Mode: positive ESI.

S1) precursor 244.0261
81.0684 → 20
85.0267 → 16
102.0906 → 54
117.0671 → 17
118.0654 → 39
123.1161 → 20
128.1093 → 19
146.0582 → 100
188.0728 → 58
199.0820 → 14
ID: Low-mass fragments fit 118.0654 C8H8N+. Formula: undetermined. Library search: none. Observed at 1.6 min.

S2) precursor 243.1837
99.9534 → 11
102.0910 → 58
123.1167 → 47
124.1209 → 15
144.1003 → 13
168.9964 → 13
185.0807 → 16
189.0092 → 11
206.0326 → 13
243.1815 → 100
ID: Low-mass fragments fit 123.1167 C9H15+. Formula: undetermined. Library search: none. Observed at 1.6 min.

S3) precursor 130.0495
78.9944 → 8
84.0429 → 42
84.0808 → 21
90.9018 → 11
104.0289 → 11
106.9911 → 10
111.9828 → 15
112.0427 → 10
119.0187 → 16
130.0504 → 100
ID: Ion formula probably C5H8NO3+. May be an in-source fragment. Observed at 1.8 min.

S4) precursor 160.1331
89.9395 → 4
100.0774 → 3
114.1274 → 100 C7H16N+ (CH2O2 lost)
115.1297 → 13
127.0319 → 3
136.9498 → 3
137.0557 → 3
140.9650 → 6
146.9680 → 4
160.1341 → 73 C8H18NO2+ (precursor)
ID: Composition C8H18NO2+; not identified further. Class: Carboxylic acids and derivatives. This scan alone may not settle the call. Observed at 1.8 min.

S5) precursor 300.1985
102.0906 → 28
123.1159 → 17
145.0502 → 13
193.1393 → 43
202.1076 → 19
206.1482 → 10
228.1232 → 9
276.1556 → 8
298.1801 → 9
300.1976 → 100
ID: Low-mass fragments fit 123.1159 C9H15+. Formula: undetermined. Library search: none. Observed at 2.1 min.

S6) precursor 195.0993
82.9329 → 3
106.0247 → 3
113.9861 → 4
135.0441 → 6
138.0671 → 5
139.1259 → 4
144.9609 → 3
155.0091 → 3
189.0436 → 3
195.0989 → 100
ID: Ion formula probably C9H16NaO3+. This scan alone may not settle the call. Observed at 1.6 min.

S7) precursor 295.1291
84.0440 → 17 C4H6NO+
120.0803 → 97 C8H10N+ (C6H9NO5 lost)
130.0672 → 11
149.0630 → 14
166.0853 → 100 C9H12NO2+ (C5H7NO3 lost)
167.0889 → 12
186.0940 → 18
195.0981 → 12 C6H15N2O5+ (C8H4 lost)
278.1046 → 12
295.1296 → 81 C14H19N2O5+ (precursor)
ID: Tentatively Glutamylphenylalanine, NC(CCC(=O)NC(Cc1ccccc1)C(=O)O)C(=O)O (C14H18N2O5, [M+H]+). Class: Carboxylic acids and derivatives. Observed at 1.6 min.
Structure candidates for C14H18N2O5 [M+H]+, most likely first: 0.56 Glutamylphenylalanine, NC(CCC(=O)NC(Cc1ccccc1)C(=O)O)C(=O)O | 0.44 not listed

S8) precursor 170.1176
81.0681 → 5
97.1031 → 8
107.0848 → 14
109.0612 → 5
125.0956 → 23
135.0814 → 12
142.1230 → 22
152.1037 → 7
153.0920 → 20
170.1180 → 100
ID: Composition C9H16NO2+; not identified further. This scan alone may not settle the call. Observed at 2.1 min.

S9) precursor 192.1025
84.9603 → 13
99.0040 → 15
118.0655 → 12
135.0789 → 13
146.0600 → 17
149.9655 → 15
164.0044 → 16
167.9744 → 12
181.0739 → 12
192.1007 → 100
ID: Composition C11H14NO2+; not identified further. This scan alone may not settle the call. Observed at 2.0 min.

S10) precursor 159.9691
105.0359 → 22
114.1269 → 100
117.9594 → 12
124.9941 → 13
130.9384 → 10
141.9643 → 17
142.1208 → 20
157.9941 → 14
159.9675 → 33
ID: Ion formula probably C4H2NO4S+. This scan alone may not settle the call. Observed at 1.8 min.

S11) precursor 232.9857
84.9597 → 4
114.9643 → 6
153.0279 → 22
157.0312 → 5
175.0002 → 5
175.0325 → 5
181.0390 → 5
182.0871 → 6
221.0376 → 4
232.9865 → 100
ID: Mass differences fit SO3 to 153.0279. Formula: undetermined. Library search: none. Observed at 1.9 min.

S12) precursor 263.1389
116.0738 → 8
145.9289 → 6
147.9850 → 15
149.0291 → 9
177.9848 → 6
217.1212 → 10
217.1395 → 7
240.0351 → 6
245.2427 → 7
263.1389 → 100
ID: Ion formula probably C14H19N2O3+. This scan alone may not settle the call. Observed at 1.9 min.

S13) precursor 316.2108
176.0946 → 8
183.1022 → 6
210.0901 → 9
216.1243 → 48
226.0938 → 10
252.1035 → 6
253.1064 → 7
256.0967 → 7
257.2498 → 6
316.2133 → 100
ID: Ion formula probably C16H30NO5+. This scan alone may not settle the call. Observed at 1.6 min.

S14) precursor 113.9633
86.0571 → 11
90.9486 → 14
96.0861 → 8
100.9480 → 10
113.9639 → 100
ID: Reads as inorganic or metal-containing ion. This scan alone may not settle the call. Observed at 1.8 min.

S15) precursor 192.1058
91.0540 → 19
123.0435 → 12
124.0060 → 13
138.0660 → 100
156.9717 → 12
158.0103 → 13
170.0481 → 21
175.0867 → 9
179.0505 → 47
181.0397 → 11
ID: Ion formula probably C8H18NO2S+. This scan alone may not settle the call. Some main peaks are unassigned, so the spectrum may be mixed. Observed at 1.8 min.

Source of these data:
Source: Homo sapiens
Mass spectrometer: maXis 4G
Preparation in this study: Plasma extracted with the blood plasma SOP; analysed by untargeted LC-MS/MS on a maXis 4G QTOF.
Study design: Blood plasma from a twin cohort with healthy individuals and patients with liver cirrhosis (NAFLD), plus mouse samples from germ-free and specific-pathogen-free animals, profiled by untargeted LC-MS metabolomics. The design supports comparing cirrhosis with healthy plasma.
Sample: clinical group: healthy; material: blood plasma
Study: Nobel twin study blood plasma
MassIVE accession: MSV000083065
